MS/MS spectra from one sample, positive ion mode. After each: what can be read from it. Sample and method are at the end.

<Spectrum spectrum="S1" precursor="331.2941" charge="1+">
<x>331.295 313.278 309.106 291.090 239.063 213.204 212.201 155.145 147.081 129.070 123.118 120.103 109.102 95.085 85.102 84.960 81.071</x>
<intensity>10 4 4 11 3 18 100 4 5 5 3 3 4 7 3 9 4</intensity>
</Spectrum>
Best ion formula, uncertain: C18H39N2O3+. This scan alone may not settle the call. Estimated probability 0.57. Elutes at 4.0 min.
Ranked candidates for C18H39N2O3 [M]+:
  CCCCCCCCCC(=O)NCCC[N+](C)(C)CC(O)CO: 0.27
  none of these: 0.73
Assigned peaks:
  331.295 C18H39N2O3+ precursor
  212.201 C13H26NO+
  147.081 C10H11O+
  129.070 C10H9+
  95.085 C7H11+
  81.071 C6H9+

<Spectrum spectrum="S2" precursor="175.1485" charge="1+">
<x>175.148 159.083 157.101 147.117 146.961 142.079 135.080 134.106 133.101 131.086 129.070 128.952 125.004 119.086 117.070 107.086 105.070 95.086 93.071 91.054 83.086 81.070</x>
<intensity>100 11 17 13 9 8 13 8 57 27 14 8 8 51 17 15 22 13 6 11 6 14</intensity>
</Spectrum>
The ion is C13H19+. This scan alone may not settle the call. Estimated probability 0.95. Elutes at 4.0 min.
Assigned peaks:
  175.148 C13H19+ precursor
  147.117 C11H15+ (C2H4 lost)
  133.101 C10H13+ (C3H6 lost)
  131.086 C10H11+ (C3H8 lost)
  119.086 C9H11+ (C4H8 lost)
  117.070 C9H9+ (C4H10 lost)
  107.086 C8H11+ (C5H8 lost)
  105.070 C8H9+ (C5H10 lost)
  95.086 C7H11+ (C6H8 lost)
  93.071 C7H9+ (C6H10 lost)
  91.054 C7H7+ (C6H12 lost)
  83.086 C6H11+ (C7H8 lost)
  81.070 C6H9+ (C7H10 lost)

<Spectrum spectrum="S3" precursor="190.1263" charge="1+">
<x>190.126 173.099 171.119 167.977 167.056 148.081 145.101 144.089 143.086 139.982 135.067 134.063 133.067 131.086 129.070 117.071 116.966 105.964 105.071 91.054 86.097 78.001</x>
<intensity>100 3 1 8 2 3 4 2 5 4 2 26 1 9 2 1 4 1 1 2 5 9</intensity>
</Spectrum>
C9H20NOS+; most likely C9H19NOS as [M+H]+. No structure assigned. Estimated probability 0.79. Elutes at 4.0 min.
Assigned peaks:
  190.126 C9H20NOS+ precursor
  173.099 C9H17OS+ (NH3 lost)
  134.063 C5H12NOS+ (C4H8 lost)
  91.054 C7H7+ (C2H13NOS lost)
  86.097 C5H12N+
  78.001 CH4NOS+

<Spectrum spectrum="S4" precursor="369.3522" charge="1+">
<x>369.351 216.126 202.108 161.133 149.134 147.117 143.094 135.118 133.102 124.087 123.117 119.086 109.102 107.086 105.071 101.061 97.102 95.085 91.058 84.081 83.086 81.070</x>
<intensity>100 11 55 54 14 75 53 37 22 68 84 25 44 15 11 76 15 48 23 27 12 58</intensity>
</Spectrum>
Small ions: 161.133 C12H17+, 147.117 C11H15+, 133.102 C10H13+, 119.086 C9H11+, 107.086 C8H11+, 97.102 C7H13+, 95.085 C7H11+, 84.081 C5H10N+, 83.086 C6H11+, 81.070 C6H9+. Commonly read as 84.081 (lysine or pipecolate immonium), though other structures fit. Elutes at 4.1 min.

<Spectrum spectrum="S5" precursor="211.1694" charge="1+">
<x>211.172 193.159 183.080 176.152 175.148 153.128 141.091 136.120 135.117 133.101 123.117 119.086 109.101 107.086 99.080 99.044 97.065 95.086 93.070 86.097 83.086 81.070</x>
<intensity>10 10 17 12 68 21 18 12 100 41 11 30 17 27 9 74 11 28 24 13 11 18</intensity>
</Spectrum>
Losses from the precursor: H2O to 193.159, 2 H2O to 175.148. Small ions: 153.128 C10H17O+, 141.091 C8H13O2+, 109.101 C8H13+, 107.086 C8H11+, 95.086 C7H11+, 93.070 C7H9+, 83.086 C6H11+, 81.070 C6H9+. Elutes at 4.1 min.

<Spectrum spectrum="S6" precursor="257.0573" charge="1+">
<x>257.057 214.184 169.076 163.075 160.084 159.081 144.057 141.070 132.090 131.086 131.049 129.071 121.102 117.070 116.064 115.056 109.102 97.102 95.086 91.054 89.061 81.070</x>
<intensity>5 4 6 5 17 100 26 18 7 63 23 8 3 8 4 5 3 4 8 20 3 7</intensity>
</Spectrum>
Best ion formula, uncertain: C11H14O5P+. Estimated probability 0.61. Elutes at 4.1 min.
Assigned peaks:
  257.057 C11H14O5P+ precursor
  163.075 C10H11O2+ (CH3O3P lost)
  159.081 C11H11O+ (H3PO4 lost)
  144.057 C10H8O+•
  141.070 C11H9+
  131.086 C10H11+
  131.049 C9H7O+
  117.070 C9H9+
  95.086 C7H11+
  91.054 C7H7+
  81.070 C6H9+

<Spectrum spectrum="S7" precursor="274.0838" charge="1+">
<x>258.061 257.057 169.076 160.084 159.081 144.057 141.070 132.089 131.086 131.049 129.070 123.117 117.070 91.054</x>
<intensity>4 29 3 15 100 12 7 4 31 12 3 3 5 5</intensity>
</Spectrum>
Best ion formula, uncertain: C11H17NO5P+. Estimated probability 0.63. Elutes at 4.1 min.
Assigned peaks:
  257.057 C11H14O5P+ (NH3 lost)
  141.070 C11H9+
  131.086 C10H11+
  131.049 C9H7O+
  117.070 C9H9+
  91.054 C7H7+

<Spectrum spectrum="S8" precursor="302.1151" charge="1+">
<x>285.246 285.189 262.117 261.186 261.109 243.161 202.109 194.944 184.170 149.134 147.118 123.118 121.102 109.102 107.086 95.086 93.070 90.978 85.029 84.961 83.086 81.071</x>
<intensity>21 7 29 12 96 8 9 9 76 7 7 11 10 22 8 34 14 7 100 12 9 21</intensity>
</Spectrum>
Small ions: 107.086 C8H11+, 93.070 C7H9+, 85.029 C4H5O2+, 83.086 C6H11+, 81.071 C6H9+. Elutes at 4.2 min.

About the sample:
The study covers: Homo sapiens, Propionibacterium acnes
Acquired on: Q Exactive
Preparation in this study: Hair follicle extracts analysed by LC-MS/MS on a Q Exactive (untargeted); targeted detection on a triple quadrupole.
Title: hair follicles propimycin detection
Keywords: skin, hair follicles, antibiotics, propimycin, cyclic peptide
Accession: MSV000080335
